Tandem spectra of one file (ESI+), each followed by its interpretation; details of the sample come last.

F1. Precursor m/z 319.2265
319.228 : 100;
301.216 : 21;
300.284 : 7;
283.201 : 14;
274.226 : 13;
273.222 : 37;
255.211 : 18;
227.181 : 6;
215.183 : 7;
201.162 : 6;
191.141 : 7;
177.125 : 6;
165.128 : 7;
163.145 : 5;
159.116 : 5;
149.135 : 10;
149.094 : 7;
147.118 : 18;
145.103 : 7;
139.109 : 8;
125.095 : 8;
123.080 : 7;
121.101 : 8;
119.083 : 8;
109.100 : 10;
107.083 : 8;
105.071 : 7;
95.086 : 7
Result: Composition C20H31O3+; not identified further. Elutes at 6.0 min.

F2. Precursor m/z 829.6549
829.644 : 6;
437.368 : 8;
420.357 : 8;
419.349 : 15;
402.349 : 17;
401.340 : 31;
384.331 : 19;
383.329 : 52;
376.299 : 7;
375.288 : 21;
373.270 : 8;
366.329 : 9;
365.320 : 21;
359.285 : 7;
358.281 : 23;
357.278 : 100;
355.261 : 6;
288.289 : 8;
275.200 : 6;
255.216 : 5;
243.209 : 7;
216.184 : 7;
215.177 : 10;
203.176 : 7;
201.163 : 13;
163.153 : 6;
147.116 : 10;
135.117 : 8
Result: Fragments with one fitting formula: 147.116 C11H15+, 135.117 C10H15+. Elutes at 6.0 min.

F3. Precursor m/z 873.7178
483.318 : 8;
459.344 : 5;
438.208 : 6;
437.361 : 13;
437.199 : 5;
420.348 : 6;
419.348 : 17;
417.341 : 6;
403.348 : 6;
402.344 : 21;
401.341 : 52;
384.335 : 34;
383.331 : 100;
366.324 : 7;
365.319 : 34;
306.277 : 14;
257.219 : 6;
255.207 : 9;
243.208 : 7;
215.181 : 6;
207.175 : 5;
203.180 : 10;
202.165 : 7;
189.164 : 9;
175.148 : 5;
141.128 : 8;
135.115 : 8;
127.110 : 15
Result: Composition C54H97O8+; not identified further. This scan alone may not settle the call. Elutes at 6.0 min.
Fragment ions: m/z 175.148 C13H19+ | m/z 189.164 C14H21+ | m/z 203.180 C15H23+ | m/z 207.175 C14H23O+ | m/z 365.319 C27H41+ | m/z 383.331 C27H43O+ | m/z 401.341 C27H45O2+ | m/z 437.361 C27H49O4+

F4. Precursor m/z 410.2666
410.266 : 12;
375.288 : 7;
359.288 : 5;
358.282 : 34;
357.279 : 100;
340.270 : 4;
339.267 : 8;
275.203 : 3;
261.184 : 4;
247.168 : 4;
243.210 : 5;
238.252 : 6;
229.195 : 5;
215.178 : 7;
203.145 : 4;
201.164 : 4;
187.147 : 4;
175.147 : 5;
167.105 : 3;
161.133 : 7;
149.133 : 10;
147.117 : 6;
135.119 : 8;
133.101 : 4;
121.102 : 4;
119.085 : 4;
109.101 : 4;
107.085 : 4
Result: Best ion formula, uncertain: C19H41NO6P+. This scan alone may not settle the call. Some main peaks are unassigned, so the spectrum may be mixed. Elutes at 6.0 min.

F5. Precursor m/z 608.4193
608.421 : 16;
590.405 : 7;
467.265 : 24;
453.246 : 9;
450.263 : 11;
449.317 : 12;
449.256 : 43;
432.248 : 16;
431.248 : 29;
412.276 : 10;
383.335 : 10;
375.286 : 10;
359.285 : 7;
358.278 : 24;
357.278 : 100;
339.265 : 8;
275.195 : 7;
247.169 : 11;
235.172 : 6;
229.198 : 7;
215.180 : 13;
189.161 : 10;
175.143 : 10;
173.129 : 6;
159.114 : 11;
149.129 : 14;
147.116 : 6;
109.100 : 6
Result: Fragments with one fitting formula: 147.116 C11H15+. Elutes at 6.0 min.

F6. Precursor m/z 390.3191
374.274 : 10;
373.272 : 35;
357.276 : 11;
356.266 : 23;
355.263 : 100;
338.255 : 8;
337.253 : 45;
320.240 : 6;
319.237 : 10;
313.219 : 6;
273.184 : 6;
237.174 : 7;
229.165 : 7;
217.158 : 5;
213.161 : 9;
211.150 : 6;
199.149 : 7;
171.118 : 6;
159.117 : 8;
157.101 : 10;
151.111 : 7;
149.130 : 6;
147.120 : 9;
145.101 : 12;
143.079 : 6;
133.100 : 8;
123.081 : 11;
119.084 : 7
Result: Best ion formula, uncertain: C21H44NO5+. This scan alone may not settle the call. Some main peaks are unassigned, so the spectrum may be mixed. Elutes at 6.1 min.

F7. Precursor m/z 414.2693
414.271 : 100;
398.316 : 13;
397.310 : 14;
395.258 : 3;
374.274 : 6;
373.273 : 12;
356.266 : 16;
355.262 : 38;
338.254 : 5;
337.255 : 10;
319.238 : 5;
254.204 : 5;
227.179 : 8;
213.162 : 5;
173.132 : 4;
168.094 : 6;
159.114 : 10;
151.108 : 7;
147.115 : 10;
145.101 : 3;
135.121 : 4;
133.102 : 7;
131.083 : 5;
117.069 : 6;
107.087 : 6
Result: Tentatively 7alpha-hydroxy-3-oxo-5beta-cholan-24-oate, CC(CCC(=O)O)C1CCC2C3C(O)CC4CC(=O)CCC4(C)C3CCC12C or a related isomer (C24H38O4, [M+Na]+). Class: Steroids and steroid derivatives. What was isolated is the M+1 isotope of that ion. Elutes at 6.1 min.

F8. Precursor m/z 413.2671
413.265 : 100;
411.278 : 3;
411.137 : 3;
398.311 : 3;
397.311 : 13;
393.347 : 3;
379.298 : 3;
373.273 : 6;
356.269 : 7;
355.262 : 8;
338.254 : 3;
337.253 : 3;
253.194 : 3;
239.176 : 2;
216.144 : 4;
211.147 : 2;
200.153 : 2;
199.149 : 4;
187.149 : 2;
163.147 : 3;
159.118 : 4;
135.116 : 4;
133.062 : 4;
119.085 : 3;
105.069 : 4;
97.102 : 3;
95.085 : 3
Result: Best ion formula, uncertain: C24H38NaO4+. Class: Steroids and steroid derivatives. Elutes at 6.1 min.
Fragment ions: m/z 95.085 C7H11+ | m/z 97.102 C7H13+ | m/z 105.069 C8H9+ | m/z 119.085 C9H11+ | m/z 133.062 C7H10NaO+ | m/z 135.116 C10H15+ | m/z 163.147 C12H19+ | m/z 253.194 C19H25+ | m/z 337.253 C24H33O+ loss of H5NaO3 | m/z 413.265 C24H38NaO4+ (precursor)
Ranked candidates for C24H38O4 [M+Na]+: 3a,7k-chenodeoxy-cholic-acid, CC(CCC(=O)O)C1CCC2C3C(=O)CC4CC(O)CCC4(C)C3CCC12C (0.38) | 12-Ketolithocholic acid, CC(CCC(=O)O)C1CCC2C3CCC4CC(O)CCC4(C)C3CC(=O)C12C (0.04) | other (0.58)

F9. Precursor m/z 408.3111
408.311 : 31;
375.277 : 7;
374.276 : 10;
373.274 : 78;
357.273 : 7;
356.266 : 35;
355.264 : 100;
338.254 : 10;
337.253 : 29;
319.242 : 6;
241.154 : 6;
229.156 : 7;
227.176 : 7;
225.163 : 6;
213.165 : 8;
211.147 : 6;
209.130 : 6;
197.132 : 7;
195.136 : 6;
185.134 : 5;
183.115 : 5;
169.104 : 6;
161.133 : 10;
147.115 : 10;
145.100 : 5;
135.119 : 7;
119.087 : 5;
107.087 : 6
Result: Tentatively 7alpha-hydroxy-3-oxo-5beta-cholan-24-oate, CC(CCC(=O)O)C1CCC2C3C(O)CC4CC(=O)CCC4(C)C3CCC12C or a related isomer (C24H38O4, [M+NH4]+). Class: Steroids and steroid derivatives. Elutes at 6.1 min.
Fragment ions: m/z 161.133 C12H17+ | m/z 197.132 C15H17+ | m/z 211.147 C16H19+ | m/z 213.165 C16H21+ | m/z 319.242 C24H31+ loss of H11NO4 | m/z 337.253 C24H33O+ loss of H9NO3 | m/z 355.264 C24H35O2+ loss of 2 H2O + NH3 | m/z 373.274 C24H37O3+ loss of H2O + NH3 | m/z 408.311 C24H42NO4+ (precursor)
Ranked candidates for C24H38O4 [M+NH4]+: 7alpha-hydroxy-3-oxo-5beta-cholan-24-oate, CC(CCC(=O)O)C1CCC2C3C(O)CC4CC(=O)CCC4(C)C3CCC12C (0.40) | 12alpha-hydroxy-3-oxo-5beta-cholan-24-oate, CC(CCC(=O)O)C1CCC2C3CCC4CC(=O)CCC4(C)C3CC(O)C12C (0.24) | 3beta-Hydroxy-11-oxo-5beta-cholan-24-oic Acid, CC(CCC(=O)O)C1CCC2C3CCC4CC(O)CCC4(C)C3C(=O)CC12C (0.06) | CC(CCC(=O)O)C1CCC2C3CC(=O)C4CC(O)CCC4(C)C3CCC12C (0.05) | other (0.25)

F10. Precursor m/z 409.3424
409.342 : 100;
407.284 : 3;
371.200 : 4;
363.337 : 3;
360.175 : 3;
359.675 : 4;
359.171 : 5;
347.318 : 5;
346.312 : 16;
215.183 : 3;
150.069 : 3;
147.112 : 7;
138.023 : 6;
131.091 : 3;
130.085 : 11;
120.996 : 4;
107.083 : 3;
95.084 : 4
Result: Best ion formula, uncertain: C24H45N2O3+. Elutes at 6.3 min.

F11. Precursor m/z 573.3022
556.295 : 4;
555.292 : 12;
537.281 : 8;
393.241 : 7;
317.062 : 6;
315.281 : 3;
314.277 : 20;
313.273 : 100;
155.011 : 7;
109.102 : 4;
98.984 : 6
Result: Likely the lipid LPI 16:0 (C25H49O12P, [M+H]+). Elutes at 6.4 min.
Fragment ions: m/z 98.984 H4O4P+ | m/z 155.011 C3H8O5P+ | m/z 313.273 C19H37O3+ | m/z 317.062 C9H18O10P+ | m/z 393.241 C19H38O6P+ | m/z 537.281 C25H46O10P+ loss of 2 H2O | m/z 555.292 C25H48O11P+ loss of H2O

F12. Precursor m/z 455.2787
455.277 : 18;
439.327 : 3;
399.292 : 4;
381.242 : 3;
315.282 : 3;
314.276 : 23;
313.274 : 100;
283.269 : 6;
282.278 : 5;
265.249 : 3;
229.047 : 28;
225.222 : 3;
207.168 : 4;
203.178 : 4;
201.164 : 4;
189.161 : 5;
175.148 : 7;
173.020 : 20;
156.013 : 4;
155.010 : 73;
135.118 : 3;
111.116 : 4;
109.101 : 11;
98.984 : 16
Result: A weak lead: LPG O-15:1, C21H43O8P, [M+H]+. Elutes at 6.6 min.
Fragment ions: m/z 98.984 H4O4P+ | m/z 109.101 C8H13+ | m/z 111.116 C8H15+ | m/z 155.010 C3H8O5P+ | m/z 173.020 C3H10O6P+ | m/z 175.148 C13H19+ | m/z 229.047 C6H14O7P+ | m/z 313.274 C19H37O3+ | m/z 455.277 C21H44O8P+ (precursor)

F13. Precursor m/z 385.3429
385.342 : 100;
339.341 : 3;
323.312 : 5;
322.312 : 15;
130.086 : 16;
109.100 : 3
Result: Composition C22H45N2O3+; not identified further. Elutes at 6.7 min.

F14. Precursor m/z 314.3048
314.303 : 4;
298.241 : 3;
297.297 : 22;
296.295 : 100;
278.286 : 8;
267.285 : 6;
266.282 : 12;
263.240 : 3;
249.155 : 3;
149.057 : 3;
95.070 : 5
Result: Likely formula C19H39NO2 ([M+H]+, ion C19H40NO2+). This scan alone may not settle the call. Elutes at 6.7 min.
Fragment ions: m/z 296.295 C19H38NO+ loss of H2O | m/z 314.303 C19H40NO2+ (precursor)

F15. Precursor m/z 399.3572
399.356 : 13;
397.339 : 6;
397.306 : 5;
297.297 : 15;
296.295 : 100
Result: [M+H]+ of C23H46N2O3; probably pendecamaine, CCCCCCCCCCCCCCCC(=O)NCCC[N+](C)(C)CC(=O)[O-] or a near isomer. Class: Carboxylic acids and derivatives. Elutes at 6.8 min.
Fragment ions: m/z 296.295 C19H38NO+ | m/z 399.356 C23H47N2O3+ (precursor)
Ranked candidates for C23H46N2O3 [M+H]+: pendecamaine, CCCCCCCCCCCCCCCC(=O)NCCC[N+](C)(C)CC(=O)[O-] (0.80) | other (0.20)

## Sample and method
Organism or sample type: Homo sapiens
MS platform: maXis
Study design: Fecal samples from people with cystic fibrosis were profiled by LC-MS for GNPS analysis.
Clinical group: cystic fibrosis
Material: feces
Data set: CF Fecal study
Tags: cystic fibrosis, fecal
Repository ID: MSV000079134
